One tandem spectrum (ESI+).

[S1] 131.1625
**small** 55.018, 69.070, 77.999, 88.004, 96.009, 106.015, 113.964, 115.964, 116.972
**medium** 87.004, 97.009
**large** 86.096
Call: Best ion formula, uncertain: C8H20N+. What was isolated is the M+1 isotope of that ion. Confidence 0.63. tR 1.0 min.

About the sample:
Organism: Mus musculus
Instrument: Q Exactive
Material: blood serum
Extract: 70% methanol
Data set: BAAT knockout mouse metabolome
